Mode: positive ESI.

{"spectrum_id": "S1", "parent_mz": 322.1494, "charge_state": "1+", "mz": [81.0342, 97.0292, 130.0865, 156.0659, 160.0604, 175.1083, 202.0713, 225.0169, 244.0818, 258.0972, 286.0921, 304.1028, 304.1400, 322.1494], "intensity": [0.211, 0.203, 0.239, 0.319, 0.235, 0.289, 0.509, 0.289, 0.277, 0.259, 0.192, 0.319, 0.753, 1.000], "ion": ["C5H5O+", "C5H5O2+", "C6H12NO2+", "C7H10NO3+", "C6H10NO4+", "", "C8H12NO5+", "", "C10H14NO6+ (loss of C3H10O2)", "", "", "", "C13H22NO7+ (loss of H2O)", "C13H24NO8+ (precursor)"]}
Assignment: Ion C13H24NO8+, likely [M+H]+ of C13H23NO8; structure open. It comes off at 2.3 min.

{"spectrum_id": "S2", "parent_mz": 352.1594, "charge_state": "1+", "mz": [97.0291, 111.0446, 154.0504, 190.0715, 192.0658, 232.0823, 240.0875, 252.0868, 268.1378, 288.1089, 298.0941, 334.1129, 334.1509, 352.1610], "intensity": [0.289, 0.203, 0.348, 0.531, 0.209, 0.488, 0.454, 0.303, 0.471, 1.000, 0.292, 0.481, 0.329, 0.268], "ion": ["C5H5O2+", "C6H7O2+", "C7H8NO3+", "C7H12NO5+", "C10H10NO3+", "C9H14NO6+", "C11H14NO5+", "C12H14NO5+", "", "C12H18NO7+ (loss of C2H8O2)", "", "", "C14H24NO8+ (loss of H2O)", "C14H26NO9+ (precursor)"]}
Assignment: Best ion formula, uncertain: C14H26NO9+. Another ion of the same compound would help confirm this. It comes off at 2.2 min.

{"spectrum_id": "S3", "parent_mz": 289.1024, "charge_state": "1+", "mz": [83.0499, 85.0291, 86.0325, 97.0290, 108.0450, 109.0484, 111.0446, 126.0554, 127.0590, 128.0710, 145.0500, 243.0983, 271.0947, 272.1139], "intensity": [0.056, 0.166, 0.079, 0.067, 0.277, 0.241, 0.379, 1.000, 0.895, 0.090, 0.049, 0.083, 0.079, 0.047], "ion": ["C5H7O+", "C4H5O2+", "", "C5H5O2+", "C6H6NO+", "", "C6H7O2+", "C6H8NO2+", "", "C6H10NO2+", "C6H9O4+", "C10H15N2O5+ (loss of CH2O2)", "C11H15N2O6+ (loss of H2O)", ""]}
Assignment: Best ion formula, uncertain: C11H17N2O7+. Another ion of the same compound would help confirm this. It comes off at 2.3 min.

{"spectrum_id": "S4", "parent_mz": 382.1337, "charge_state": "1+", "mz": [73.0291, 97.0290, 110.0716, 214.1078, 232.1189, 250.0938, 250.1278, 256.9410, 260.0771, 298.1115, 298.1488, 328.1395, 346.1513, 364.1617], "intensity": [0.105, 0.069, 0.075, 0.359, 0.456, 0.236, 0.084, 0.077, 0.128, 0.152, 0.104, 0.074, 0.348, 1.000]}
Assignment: Mass differences fit C5H8O4 to 250.0938. Small ions: 110.0716 C5H8N3+, 97.0290 C5H5O2+, 73.0291 C3H5O2+. It comes off at 2.3 min.

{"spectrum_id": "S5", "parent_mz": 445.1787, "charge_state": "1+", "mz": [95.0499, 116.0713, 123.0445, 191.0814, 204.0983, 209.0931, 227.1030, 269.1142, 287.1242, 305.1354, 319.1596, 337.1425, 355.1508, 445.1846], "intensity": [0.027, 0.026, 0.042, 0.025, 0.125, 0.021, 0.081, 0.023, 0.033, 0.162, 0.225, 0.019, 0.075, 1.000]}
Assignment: Small ions: 123.0445 C7H7O2+, 116.0713 C5H10NO2+, 95.0499 C6H7O+. It comes off at 2.3 min.

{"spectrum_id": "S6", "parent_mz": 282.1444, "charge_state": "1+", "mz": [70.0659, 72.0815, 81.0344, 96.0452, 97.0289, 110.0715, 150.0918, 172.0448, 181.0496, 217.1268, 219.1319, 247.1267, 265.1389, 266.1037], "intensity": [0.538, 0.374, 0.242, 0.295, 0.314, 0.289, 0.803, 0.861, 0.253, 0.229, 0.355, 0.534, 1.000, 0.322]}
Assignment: Small ions: 150.0918 C9H12NO+, 110.0715 C5H8N3+, 97.0289 C5H5O2+, 96.0452 C5H6NO+, 81.0344 C5H5O+, 72.0815 C4H10N+, 70.0659 C4H8N+. It comes off at 2.3 min.

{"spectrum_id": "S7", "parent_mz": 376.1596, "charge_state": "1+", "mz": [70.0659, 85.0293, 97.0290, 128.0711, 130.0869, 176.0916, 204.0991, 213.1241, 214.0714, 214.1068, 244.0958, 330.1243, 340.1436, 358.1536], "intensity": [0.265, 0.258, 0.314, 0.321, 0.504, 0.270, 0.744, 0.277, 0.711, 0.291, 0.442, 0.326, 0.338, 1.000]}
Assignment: Small ions: 130.0869 C6H12NO2+, 128.0711 C6H10NO2+, 97.0290 C5H5O2+, 85.0293 C4H5O2+, 70.0659 C4H8N+. It comes off at 2.3 min.

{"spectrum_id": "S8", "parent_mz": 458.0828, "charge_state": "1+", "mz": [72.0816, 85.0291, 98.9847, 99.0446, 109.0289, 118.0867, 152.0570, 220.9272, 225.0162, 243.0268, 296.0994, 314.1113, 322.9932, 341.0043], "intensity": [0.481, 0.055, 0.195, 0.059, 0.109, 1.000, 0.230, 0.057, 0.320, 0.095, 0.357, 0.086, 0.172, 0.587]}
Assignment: Small ions: 118.0867 C5H12NO2+, 109.0289 C6H5O2+, 99.0446 C5H7O2+, 85.0291 C4H5O2+, 72.0816 C4H10N+. It comes off at 2.2 min.

{"spectrum_id": "S9", "parent_mz": 268.1389, "charge_state": "1+", "mz": [81.0339, 85.0289, 97.0286, 110.0716, 134.0272, 136.0623, 137.0462, 156.0773, 165.0665, 178.0988, 206.0808, 222.0754, 244.9622, 250.0690], "intensity": [0.064, 0.066, 0.081, 0.075, 0.063, 0.188, 0.155, 0.492, 0.063, 0.137, 0.062, 1.000, 0.092, 0.085], "ion": ["C5H5O+", "C4H5O2+", "C5H5O2+", "", "", "", "", "", "", "", "", "", "", ""]}
Assignment: Best ion formula, uncertain: C10H22NO7+. Another ion of the same compound would help confirm this. It comes off at 2.2 min.

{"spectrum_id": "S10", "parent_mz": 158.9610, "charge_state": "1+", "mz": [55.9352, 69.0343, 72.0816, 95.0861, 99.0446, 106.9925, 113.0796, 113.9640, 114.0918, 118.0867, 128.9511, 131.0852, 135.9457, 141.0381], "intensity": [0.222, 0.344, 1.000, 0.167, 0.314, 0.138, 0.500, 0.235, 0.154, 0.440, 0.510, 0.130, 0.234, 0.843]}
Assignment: Mass differences fit CH2O to 128.9511. It comes off at 2.2 min.

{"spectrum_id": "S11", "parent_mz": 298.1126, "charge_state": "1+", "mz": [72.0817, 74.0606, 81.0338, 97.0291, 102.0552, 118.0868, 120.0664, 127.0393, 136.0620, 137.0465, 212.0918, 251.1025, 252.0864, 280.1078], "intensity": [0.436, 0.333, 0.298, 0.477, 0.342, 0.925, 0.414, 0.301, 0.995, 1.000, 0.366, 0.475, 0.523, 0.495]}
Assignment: Small ions: 136.0620 C5H6N5+, 127.0393 C6H7O3+, 120.0664 C4H10NO3+, 118.0868 C5H12NO2+, 102.0552 C4H8NO2+, 97.0291 C5H5O2+, 81.0338 C5H5O+, 74.0606 C3H8NO+, 72.0817 C4H10N+. It comes off at 2.2 min.

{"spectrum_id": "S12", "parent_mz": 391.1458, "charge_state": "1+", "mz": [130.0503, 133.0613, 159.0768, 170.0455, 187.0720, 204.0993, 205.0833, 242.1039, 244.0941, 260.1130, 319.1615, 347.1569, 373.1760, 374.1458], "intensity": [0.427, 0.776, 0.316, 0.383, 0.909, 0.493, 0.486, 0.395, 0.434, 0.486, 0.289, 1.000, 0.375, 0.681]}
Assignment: Mass differences fit CO2 to 347.1569. Small ions: 170.0455 C7H8NO4+, 159.0768 C6H11N2O3+, 130.0503 C5H8NO3+. Ranked ion formulas (unconfirmed): C14H23N4O9+ (score 0.28, explains 88%). It comes off at 2.2 min.

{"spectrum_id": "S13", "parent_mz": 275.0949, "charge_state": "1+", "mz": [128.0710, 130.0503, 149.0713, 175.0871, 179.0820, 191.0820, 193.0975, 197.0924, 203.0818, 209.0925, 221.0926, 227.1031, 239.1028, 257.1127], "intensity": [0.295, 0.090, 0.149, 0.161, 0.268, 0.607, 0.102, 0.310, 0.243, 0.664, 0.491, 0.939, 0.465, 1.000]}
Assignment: No annotation. It comes off at 2.3 min.

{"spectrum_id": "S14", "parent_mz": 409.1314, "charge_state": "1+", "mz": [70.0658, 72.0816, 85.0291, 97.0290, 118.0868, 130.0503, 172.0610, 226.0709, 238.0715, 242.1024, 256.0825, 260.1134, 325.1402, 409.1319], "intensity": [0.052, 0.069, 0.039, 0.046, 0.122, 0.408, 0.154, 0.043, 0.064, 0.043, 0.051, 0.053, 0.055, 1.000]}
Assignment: Small ions: 130.0503 C5H8NO3+, 118.0868 C5H12NO2+, 97.0290 C5H5O2+, 85.0291 C4H5O2+, 72.0816 C4H10N+, 70.0658 C4H8N+. It comes off at 2.3 min.

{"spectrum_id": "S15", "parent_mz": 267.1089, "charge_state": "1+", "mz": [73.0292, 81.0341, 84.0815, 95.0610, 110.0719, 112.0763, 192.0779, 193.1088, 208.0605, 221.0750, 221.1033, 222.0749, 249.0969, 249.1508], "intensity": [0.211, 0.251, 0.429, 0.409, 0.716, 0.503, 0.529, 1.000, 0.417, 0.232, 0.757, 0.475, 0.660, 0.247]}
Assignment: Mass differences fit C2H2O3 to 193.1088, C2H5NO2 to 192.0779. Small ions: 112.0763 C6H10NO+, 110.0719 C5H8N3+, 95.0610 C5H7N2+, 84.0815 C5H10N+, 73.0292 C3H5O2+. It comes off at 2.3 min.

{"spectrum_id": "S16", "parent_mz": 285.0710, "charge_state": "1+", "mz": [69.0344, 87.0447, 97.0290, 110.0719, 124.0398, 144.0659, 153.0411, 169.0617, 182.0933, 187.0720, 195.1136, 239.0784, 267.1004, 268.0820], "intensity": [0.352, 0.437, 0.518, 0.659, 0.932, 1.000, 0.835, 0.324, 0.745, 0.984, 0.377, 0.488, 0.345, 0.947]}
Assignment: Small ions: 169.0617 C7H9N2O3+, 144.0659 C6H10NO3+, 124.0398 C6H6NO2+, 110.0719 C5H8N3+, 97.0290 C5H5O2+, 87.0447 C4H7O2+, 69.0344 C4H5O+. It comes off at 2.3 min.

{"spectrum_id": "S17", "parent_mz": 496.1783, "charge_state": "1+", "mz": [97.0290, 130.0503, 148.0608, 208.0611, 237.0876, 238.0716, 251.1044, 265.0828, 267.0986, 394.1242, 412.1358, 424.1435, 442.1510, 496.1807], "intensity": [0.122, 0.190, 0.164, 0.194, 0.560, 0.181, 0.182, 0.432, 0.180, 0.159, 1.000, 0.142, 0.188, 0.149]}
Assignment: Small ions: 130.0503 C5H8NO3+, 97.0290 C5H5O2+. It comes off at 2.3 min.

{"spectrum_id": "S18", "parent_mz": 234.0971, "charge_state": "1+", "mz": [72.0816, 73.0849, 85.0291, 90.0556, 97.0290, 126.0555, 127.0394, 144.0660, 184.0974, 188.0924, 198.0765, 216.0871, 216.1236, 234.0983], "intensity": [0.353, 0.145, 0.096, 0.251, 0.256, 0.193, 0.102, 0.413, 0.127, 0.170, 0.137, 0.335, 1.000, 0.445], "ion": ["C4H10N+", "", "C4H5O2+", "C3H8NO2+", "C5H5O2+", "C6H8NO2+", "C6H7O3+", "C6H10NO3+ (loss of C3H6O3)", "", "C8H14NO4+ (loss of CH2O2)", "C9H12NO4+ (loss of 2 H2O)", "C9H14NO5+ (loss of H2O)", "", "C9H16NO6+ (precursor)"]}
Assignment: The ion is C9H16NO6+. It comes off at 2.2 min.

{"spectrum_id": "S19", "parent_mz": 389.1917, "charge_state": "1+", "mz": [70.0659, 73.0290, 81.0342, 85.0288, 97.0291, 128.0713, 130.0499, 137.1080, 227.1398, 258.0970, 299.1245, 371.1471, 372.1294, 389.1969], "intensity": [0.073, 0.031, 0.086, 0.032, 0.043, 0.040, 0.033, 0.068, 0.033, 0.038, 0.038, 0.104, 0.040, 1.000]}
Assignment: Mass differences fit C6H10O5 to 227.1398. Small ions: 137.1080 C8H13N2+, 128.0713 C6H10NO2+, 97.0291 C5H5O2+, 85.0288 C4H5O2+, 81.0342 C5H5O+, 73.0290 C3H5O2+, 70.0659 C4H8N+. It comes off at 2.3 min.

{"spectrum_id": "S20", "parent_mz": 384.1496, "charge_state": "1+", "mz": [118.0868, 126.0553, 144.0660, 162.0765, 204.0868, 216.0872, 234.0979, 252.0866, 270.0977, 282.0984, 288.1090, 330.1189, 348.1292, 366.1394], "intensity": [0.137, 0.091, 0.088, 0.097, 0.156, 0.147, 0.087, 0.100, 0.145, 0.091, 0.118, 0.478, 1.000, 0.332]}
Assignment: Ion C14H26NO11+, likely [M+H]+ of C14H25NO11; structure open. It comes off at 2.2 min.

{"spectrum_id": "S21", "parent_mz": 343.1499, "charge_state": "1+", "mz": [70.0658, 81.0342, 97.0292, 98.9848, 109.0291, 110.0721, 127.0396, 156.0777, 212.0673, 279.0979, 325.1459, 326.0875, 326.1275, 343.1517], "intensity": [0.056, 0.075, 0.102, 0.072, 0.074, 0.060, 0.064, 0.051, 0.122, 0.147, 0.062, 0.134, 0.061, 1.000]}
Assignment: Small ions: 156.0777 C6H10N3O2+, 127.0396 C6H7O3+, 110.0721 C5H8N3+, 109.0291 C6H5O2+, 97.0292 C5H5O2+, 81.0342 C5H5O+, 70.0658 C4H8N+. It comes off at 2.3 min.

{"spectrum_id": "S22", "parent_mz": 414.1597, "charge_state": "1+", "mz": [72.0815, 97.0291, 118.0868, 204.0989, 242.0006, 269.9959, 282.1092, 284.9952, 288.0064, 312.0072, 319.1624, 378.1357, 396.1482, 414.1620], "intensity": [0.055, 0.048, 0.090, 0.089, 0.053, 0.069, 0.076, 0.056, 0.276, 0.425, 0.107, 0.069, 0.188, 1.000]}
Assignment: Small ions: 118.0868 C5H12NO2+, 97.0291 C5H5O2+, 72.0815 C4H10N+. It comes off at 2.3 min.

{"spectrum_id": "S23", "parent_mz": 405.1976, "charge_state": "1+", "mz": [97.0292, 114.0554, 115.0590, 116.0712, 130.0507, 147.0771, 204.0990, 227.1149, 272.1248, 318.1539, 319.1628, 387.1452, 387.1949, 405.2023], "intensity": [0.069, 0.145, 0.072, 0.068, 0.067, 0.083, 0.104, 0.122, 0.082, 0.080, 0.179, 0.061, 0.151, 1.000], "ion": ["C5H5O2+", "C5H8NO2+", "", "C5H10NO2+", "C5H8NO3+", "C5H11N2O3+", "C7H14N3O4+", "C9H15N4O3+", "C11H18N3O5+", "C12H22N4O6+•", "C12H23N4O6+ (loss of C4H6O2)", "", "", "C16H29N4O8+ (precursor)"]}
Assignment: Ion C16H29N4O8+, likely [M+H]+ of C16H28N4O8; structure open. It comes off at 2.2 min.

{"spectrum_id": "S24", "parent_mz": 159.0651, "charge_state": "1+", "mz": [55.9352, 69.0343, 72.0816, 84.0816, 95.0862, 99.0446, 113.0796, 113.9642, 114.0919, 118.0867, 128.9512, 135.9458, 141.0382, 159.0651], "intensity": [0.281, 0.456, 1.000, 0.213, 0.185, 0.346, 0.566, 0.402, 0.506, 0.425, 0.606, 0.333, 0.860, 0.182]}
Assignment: Mass differences fit C2H4O2 to 99.0446. Small ions: 99.0446 C5H7O2+, 69.0343 C4H5O+. It comes off at 2.2 min.

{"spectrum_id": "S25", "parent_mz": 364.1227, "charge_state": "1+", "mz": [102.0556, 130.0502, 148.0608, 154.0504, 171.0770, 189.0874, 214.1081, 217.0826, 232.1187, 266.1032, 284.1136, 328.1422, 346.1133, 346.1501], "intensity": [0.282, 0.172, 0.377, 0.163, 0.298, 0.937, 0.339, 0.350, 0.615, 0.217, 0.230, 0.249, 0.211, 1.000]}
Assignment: Mass differences fit H2O to 346.1133. Small ions: 171.0770 C7H11N2O3+, 154.0504 C7H8NO3+, 130.0502 C5H8NO3+, 102.0556 C4H8NO2+. It comes off at 2.2 min.

{"spectrum_id": "S26", "parent_mz": 298.1491, "charge_state": "1+", "mz": [72.0816, 74.0608, 81.0341, 97.0290, 102.0553, 118.0869, 120.0659, 126.0556, 136.0399, 136.0621, 137.0464, 212.0923, 251.1029, 252.0861], "intensity": [0.682, 0.225, 0.292, 0.314, 0.305, 0.811, 0.279, 0.240, 0.249, 0.751, 1.000, 0.281, 0.377, 0.362], "ion": ["C4H10N+", "C3H8NO+", "C5H5O+", "C5H5O2+", "C4H8NO2+", "C5H12NO2+", "C4H10NO3+", "C6H8NO2+", "C7H6NO2+", "", "", "C10H14NO4+ (loss of CH10O4)", "", ""]}
Assignment: Best ion formula, uncertain: C11H24NO8+. Another ion of the same compound would help confirm this. It comes off at 2.2 min.

{"spectrum_id": "S27", "parent_mz": 269.1128, "charge_state": "1+", "mz": [108.0450, 110.0718, 126.0555, 137.0462, 140.0346, 156.0772, 191.0819, 205.0979, 209.0917, 233.0929, 239.1038, 251.1029, 252.0852, 269.1133], "intensity": [0.106, 0.129, 0.075, 0.231, 0.082, 0.403, 0.147, 0.054, 0.081, 0.243, 0.059, 0.277, 0.088, 1.000], "ion": ["C6H6NO+", "", "C6H8NO2+", "", "C6H6NO3+", "", "C10H11N2O2+ (loss of C2H6O3)", "C11H13N2O2+ (loss of CH2O2 + H2O)", "", "C12H13N2O3+ (loss of 2 H2O)", "C11H15N2O4+ (loss of CH2O)", "C12H15N2O4+ (loss of H2O)", "", "C12H17N2O5+ (precursor)"]}
Assignment: Best ion formula, uncertain: C12H17N2O5+. The call may need more than this one scan. It comes off at 2.3 min.

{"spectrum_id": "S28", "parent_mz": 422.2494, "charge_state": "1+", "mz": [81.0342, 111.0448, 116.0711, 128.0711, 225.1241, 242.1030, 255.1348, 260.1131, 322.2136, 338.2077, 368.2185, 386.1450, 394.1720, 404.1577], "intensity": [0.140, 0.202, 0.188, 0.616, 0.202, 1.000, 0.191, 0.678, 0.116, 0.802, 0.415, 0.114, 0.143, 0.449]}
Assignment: Mass differences fit 3 H2O to 368.2185. Small ions: 128.0711 C6H10NO2+, 116.0711 C5H10NO2+, 111.0448 C6H7O2+, 81.0342 C5H5O+. It comes off at 2.3 min.

{"spectrum_id": "S29", "parent_mz": 247.1288, "charge_state": "1+", "mz": [72.0816, 84.0815, 97.0290, 112.0763, 118.0868, 126.0918, 147.0768, 148.0808, 183.0856, 201.0952, 201.1239, 202.0717, 229.0908, 230.1025], "intensity": [0.094, 0.262, 0.183, 0.108, 0.083, 0.966, 0.154, 0.118, 0.441, 0.230, 0.126, 0.099, 1.000, 0.218], "ion": ["C4H10N+", "C5H10N+", "C5H5O2+", "C6H10NO+", "C5H12NO2+", "C7H12NO+", "C5H11N2O3+", "", "", "", "C9H17N2O3+ (loss of CH2O2)", "C8H12NO5+ (loss of C2H7N)", "", "C10H16NO5+ (loss of NH3)"]}
Assignment: Ion C10H19N2O5+, likely [M+H]+ of C10H18N2O5; structure open. Likely class: Carboxylic acids and derivatives. It comes off at 2.3 min.

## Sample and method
Source given for the study: cereal vinegar sediment (food)
Instrument: Q Exactive HF-X
Sample metadata: method: positive mode, HSS T3, Q Exactive HF-X; extract: 80% methanol; material: cereal vinegar sediment
Title: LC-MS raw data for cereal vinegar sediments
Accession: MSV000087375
